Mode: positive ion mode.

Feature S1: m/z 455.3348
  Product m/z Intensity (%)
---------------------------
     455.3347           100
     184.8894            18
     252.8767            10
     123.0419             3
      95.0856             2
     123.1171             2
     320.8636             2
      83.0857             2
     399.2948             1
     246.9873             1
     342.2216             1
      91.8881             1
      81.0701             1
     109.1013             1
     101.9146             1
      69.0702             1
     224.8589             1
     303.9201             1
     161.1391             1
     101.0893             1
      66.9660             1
Tentative composition C24H48NaO6+. This scan alone may not settle the call. Retention 405 s.

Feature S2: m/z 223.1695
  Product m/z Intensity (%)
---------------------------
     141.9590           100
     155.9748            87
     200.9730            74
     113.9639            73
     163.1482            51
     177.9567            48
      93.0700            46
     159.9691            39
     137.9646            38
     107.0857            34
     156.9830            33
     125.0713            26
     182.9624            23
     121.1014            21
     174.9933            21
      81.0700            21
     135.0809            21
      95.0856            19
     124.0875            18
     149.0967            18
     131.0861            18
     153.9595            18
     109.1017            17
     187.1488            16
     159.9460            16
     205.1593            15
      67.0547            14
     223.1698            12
Tentative composition C14H23O2+. Much of the strong signal is not assigned to this ion. Retention 406 s.

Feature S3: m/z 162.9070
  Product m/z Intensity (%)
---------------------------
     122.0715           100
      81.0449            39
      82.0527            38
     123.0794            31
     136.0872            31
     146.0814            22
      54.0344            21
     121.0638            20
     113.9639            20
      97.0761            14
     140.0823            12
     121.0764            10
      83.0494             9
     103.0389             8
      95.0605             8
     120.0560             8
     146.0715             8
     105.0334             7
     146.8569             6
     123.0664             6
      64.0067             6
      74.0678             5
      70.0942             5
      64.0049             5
No confident formula. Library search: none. Retention 406 s.

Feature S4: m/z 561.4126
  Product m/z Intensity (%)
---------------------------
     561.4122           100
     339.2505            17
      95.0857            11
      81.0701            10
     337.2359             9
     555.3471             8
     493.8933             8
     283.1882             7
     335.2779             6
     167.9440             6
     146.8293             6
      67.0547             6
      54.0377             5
Tentative composition C32H58NaO6+. This scan alone may not settle the call. Estimated probability 0.74. Retention 409 s.
Peak formulas, by exact mass: 67.0547 C5H7+; 81.0701 C6H9+; 95.0857 C7H11+; 283.1882 C14H28NaO4+; 337.2359 C18H34NaO4+; 339.2505 C18H36NaO4+; 561.4122 precursor

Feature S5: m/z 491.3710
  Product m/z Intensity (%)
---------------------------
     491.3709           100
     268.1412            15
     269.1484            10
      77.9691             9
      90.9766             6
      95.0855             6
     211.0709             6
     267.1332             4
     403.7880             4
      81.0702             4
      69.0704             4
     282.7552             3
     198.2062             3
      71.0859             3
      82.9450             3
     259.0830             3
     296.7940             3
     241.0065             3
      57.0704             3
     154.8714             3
By mass alone: 95.0855 C7H11+, 81.0702 C6H9+, 71.0859 C5H11+, 69.0704 C5H9+, 57.0704 C4H9+. No confident formula. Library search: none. Retention 410 s.

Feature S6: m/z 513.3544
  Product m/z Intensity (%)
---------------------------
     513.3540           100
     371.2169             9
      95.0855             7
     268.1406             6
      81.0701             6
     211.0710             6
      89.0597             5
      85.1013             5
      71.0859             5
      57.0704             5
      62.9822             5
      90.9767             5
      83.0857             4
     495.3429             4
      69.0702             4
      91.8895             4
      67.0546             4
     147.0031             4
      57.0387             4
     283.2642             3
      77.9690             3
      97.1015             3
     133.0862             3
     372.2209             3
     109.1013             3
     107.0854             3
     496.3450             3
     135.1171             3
Tentative composition C27H49N2O7+. This scan alone may not settle the call. Estimated probability 0.78. Retention 412 s.
Peak formulas, by exact mass: 57.0704 C4H9+; 67.0546 C5H7+; 69.0702 C5H9+; 71.0859 C5H11+; 81.0701 C6H9+; 83.0857 C6H11+; 85.1013 C6H13+; 95.0855 C7H11+; 97.1015 C7H13+; 107.0854 C8H11+; 109.1013 C8H13+; 135.1171 C10H15+; 147.0031 C3H3N2O5+; 211.0710 C9H11N2O4+; 283.2642 C18H35O2+; 495.3429 C27H47N2O6+ (loss of H2O); 513.3540 precursor

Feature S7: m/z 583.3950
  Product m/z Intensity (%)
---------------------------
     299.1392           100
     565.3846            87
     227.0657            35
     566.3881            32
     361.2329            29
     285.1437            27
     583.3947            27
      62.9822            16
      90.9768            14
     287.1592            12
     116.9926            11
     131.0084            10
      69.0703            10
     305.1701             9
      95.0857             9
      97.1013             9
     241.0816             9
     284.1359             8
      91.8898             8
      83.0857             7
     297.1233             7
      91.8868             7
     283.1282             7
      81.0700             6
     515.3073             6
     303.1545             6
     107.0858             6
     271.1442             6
Precursor loses H2O to 565.3846. By mass alone: 107.0858 C8H11+, 97.1013 C7H13+, 95.0857 C7H11+, 83.0857 C6H11+, 81.0700 C6H9+, 69.0703 C5H9+. No confident formula. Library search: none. Retention 412 s.

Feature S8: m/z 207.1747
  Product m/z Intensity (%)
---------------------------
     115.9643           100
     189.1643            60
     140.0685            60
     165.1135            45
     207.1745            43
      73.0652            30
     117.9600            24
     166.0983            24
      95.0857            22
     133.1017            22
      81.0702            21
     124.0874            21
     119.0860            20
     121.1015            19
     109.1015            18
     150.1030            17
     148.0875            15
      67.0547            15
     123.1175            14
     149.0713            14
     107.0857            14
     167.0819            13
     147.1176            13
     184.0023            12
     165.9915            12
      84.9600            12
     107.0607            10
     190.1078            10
C14H23O+; most likely C14H22O as [M+H]+. No structure assigned. Retention 414 s.

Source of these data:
Organism or sample type: Homo sapiens
Acquired on: Q Exactive
Study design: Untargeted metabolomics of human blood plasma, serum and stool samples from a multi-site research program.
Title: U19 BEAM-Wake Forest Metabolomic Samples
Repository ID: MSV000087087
